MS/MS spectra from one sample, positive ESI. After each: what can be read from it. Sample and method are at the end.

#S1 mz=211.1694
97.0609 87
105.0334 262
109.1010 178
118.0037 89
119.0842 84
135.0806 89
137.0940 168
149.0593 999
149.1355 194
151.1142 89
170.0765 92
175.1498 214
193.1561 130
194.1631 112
Ion formula probably C13H23O2+. Elutes at 3.0 min.

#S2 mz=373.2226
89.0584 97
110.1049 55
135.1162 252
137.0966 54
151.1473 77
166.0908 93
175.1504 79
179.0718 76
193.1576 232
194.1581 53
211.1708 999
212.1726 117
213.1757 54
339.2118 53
The ion is C19H33O7+. This scan alone may not settle the call. Elutes at 3.0 min.

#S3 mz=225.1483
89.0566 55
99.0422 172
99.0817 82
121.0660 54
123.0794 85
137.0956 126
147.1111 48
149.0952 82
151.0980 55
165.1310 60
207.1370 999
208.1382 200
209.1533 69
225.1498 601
Ion C13H21O3+, likely [M+H]+ of C13H20O3; structure open. (p = 0.81). Elutes at 3.0 min.
Annotated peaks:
225.1498: precursor
207.1370: C13H19O2+ (loss of H2O)
149.0952: C10H13O+ (loss of C3H8O2)
137.0956: C9H13O+ (loss of C4H8O2)

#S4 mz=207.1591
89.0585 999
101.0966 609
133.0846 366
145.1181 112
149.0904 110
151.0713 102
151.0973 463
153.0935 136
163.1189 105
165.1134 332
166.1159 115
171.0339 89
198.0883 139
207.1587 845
The ion is C10H23O4+. Elutes at 3.0 min.

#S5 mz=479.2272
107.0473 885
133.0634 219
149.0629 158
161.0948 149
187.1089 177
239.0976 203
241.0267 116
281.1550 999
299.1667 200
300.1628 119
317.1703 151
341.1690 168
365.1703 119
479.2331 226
The ion is C25H35O9+. This scan alone may not settle the call. Much of the strong signal is not assigned to this ion. Elutes at 3.0 min.

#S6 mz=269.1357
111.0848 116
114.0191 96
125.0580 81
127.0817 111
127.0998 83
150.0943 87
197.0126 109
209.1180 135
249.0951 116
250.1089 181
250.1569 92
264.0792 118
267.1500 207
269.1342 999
Unassigned. Elutes at 3.0 min.

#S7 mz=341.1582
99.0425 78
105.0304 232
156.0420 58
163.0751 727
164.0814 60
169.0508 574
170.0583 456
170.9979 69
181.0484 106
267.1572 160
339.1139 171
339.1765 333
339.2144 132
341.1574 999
Ion formula probably C17H25O7+. This scan alone may not settle the call. Elutes at 3.1 min.

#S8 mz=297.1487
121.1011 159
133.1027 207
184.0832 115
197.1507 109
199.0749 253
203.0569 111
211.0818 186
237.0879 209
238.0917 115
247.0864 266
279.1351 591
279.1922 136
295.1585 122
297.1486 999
Ion formula probably C19H21O3+. Elutes at 3.2 min.

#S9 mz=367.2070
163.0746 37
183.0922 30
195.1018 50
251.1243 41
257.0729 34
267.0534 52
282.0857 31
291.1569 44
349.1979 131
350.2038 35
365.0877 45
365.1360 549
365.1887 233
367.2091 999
Ion formula probably C18H32NaO6+. This scan alone may not settle the call. Elutes at 3.2 min.

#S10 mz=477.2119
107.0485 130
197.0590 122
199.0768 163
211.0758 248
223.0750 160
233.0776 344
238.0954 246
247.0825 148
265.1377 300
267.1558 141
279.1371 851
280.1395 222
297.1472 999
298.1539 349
Ion C25H33O9+, likely [M+H]+ of C25H32O9; structure open. This scan alone may not settle the call. (p = 0.90). Elutes at 3.2 min.
Annotated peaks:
297.1472: C19H21O3+ (loss of C6H12O6)
279.1371: C19H19O2+ (loss of C6H14O7)
223.0750: C15H11O2+
211.0758: C14H11O2+
197.0590: C13H9O2+
107.0485: C7H7O+

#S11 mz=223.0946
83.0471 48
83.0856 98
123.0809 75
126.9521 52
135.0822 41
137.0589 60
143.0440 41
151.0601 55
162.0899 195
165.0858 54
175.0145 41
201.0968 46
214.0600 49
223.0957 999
By mass alone: 123.0809 C8H11O+, 83.0856 C6H11+. Elutes at 3.2 min.

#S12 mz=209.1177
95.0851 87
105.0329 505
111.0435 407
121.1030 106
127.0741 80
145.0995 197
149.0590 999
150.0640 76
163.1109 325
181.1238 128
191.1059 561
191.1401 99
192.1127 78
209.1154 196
Ion C12H17O3+, likely [M+H]+ of C12H16O3; structure open. This scan alone may not settle the call. (p = 0.88). Elutes at 3.2 min.
Annotated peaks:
209.1154: precursor
191.1059: C12H15O2+ (loss of H2O)
163.1109: C11H15O+ (loss of CH2O2)
149.0590: C9H9O2+ (loss of C3H8O)
111.0435: C6H7O2+ (loss of C6H10O)
105.0329: C7H5O+ (loss of C5H12O2)
95.0851: C7H11+ (loss of C5H6O3)

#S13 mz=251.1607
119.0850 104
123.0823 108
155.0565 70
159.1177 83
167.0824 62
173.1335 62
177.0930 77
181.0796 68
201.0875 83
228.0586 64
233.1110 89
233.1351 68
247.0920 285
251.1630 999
Unassigned. Elutes at 3.2 min.

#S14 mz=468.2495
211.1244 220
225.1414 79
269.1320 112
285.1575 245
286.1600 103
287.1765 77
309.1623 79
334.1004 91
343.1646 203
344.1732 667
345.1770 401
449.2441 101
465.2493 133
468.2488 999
Ion formula probably C26H34N3O5+. Possibly formed in the source. (p = 0.75). Elutes at 3.2 min.
Annotated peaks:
468.2488: precursor
344.1732: C19H24N2O4+•
343.1646: C19H23N2O4+ (loss of C7H11NO)
309.1623: C24H21+ (loss of C2H13N3O5)
287.1765: C17H23N2O2+ (loss of C9H11NO3)
285.1575: C14H23NO5+•

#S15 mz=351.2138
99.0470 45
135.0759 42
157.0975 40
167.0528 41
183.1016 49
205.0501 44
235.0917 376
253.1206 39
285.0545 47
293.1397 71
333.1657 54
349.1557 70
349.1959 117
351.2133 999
Ion formula probably C18H32NaO5+. The call may need more than this one scan. Elutes at 3.2 min.

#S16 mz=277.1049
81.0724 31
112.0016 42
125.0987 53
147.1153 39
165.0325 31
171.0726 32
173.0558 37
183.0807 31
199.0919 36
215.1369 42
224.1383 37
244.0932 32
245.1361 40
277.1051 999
The ion is C13H18NaO5+. Another ion of the same compound would help confirm this. Elutes at 3.3 min.

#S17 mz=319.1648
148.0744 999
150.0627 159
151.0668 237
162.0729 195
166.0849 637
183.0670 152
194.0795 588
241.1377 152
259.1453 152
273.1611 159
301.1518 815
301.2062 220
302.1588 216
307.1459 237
Ion formula probably C17H23N2O4+. Elutes at 3.3 min.

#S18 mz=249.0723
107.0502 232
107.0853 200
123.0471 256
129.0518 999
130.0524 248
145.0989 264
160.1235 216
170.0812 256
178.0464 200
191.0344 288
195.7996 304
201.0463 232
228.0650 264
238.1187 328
By mass alone: 170.0812 C8H12NO3+, 107.0853 C8H11+. Elutes at 3.3 min.

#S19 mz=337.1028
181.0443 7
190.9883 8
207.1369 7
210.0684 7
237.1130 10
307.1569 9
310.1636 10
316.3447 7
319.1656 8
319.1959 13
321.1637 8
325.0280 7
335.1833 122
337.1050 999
Ion formula probably C18H18NaO5+. This scan alone may not settle the call. Elutes at 3.3 min.

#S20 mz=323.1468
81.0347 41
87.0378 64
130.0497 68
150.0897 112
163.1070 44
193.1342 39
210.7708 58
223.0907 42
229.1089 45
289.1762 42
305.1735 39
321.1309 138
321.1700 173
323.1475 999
Ion formula probably C15H24NaO6+. Another ion of the same compound would help confirm this. Elutes at 3.3 min.

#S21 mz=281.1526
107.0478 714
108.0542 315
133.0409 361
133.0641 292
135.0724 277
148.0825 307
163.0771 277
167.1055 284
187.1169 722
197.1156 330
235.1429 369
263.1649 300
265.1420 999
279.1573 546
The ion is C19H21O2+. This scan alone may not settle the call. Elutes at 3.3 min.

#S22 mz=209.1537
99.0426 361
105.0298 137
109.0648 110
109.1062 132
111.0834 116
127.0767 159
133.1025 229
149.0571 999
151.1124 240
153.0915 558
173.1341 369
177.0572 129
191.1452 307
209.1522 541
The ion is C13H21O2+. Elutes at 3.3 min.

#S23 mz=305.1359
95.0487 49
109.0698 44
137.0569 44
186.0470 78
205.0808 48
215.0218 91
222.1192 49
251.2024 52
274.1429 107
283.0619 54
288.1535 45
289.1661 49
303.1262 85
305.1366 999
Ion formula probably C15H22NaO5+. Elutes at 3.4 min.

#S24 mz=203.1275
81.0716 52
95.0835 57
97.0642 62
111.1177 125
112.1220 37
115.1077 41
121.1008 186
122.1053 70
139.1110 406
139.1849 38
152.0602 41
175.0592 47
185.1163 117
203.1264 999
Ion C10H19O4+, likely [M+H]+ of C10H18O4; structure open. This scan alone may not settle the call. (p = 0.83). Elutes at 3.4 min.
Annotated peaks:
203.1264: precursor
185.1163: C10H17O3+ (loss of H2O)
139.1110: C9H15O+ (loss of CH2O2 + H2O)
121.1008: C9H13+ (loss of CH6O4)
111.1177: C8H15+ (loss of C2H4O4)
97.0642: C6H9O+ (loss of C4H10O3)

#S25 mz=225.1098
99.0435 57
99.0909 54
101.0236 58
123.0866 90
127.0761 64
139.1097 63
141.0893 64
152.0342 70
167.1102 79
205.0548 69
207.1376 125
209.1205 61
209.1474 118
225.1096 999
The ion is C10H18NaO4+. Another ion of the same compound would help confirm this. Elutes at 3.4 min.

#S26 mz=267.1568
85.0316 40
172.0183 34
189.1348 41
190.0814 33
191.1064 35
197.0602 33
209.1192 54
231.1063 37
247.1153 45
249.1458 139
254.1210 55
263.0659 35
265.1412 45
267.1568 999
Ion formula probably C13H24NaO4+. This scan alone may not settle the call. Elutes at 3.4 min.

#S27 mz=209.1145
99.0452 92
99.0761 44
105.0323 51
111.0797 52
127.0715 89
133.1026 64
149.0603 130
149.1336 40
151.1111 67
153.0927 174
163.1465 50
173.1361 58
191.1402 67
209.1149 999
Ion formula probably C10H18NaO3+. This scan alone may not settle the call. Elutes at 3.4 min.

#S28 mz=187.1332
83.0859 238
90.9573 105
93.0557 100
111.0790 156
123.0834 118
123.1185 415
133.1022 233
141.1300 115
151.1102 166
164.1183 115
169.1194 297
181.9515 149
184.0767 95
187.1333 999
Ion formula probably C10H19O3+. Elutes at 3.4 min.

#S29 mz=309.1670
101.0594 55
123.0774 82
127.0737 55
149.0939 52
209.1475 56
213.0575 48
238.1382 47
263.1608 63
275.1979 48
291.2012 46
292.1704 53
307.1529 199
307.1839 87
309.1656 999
Ion formula probably C15H26NaO5+. Elutes at 3.4 min.

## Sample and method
Species: Homo sapiens
Mass spectrometer: maXis
Preparation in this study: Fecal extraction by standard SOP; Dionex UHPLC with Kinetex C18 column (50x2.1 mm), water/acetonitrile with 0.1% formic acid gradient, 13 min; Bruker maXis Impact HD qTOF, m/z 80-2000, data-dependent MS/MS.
Sample metadata: material: feces
Dataset: Danone fermentation study
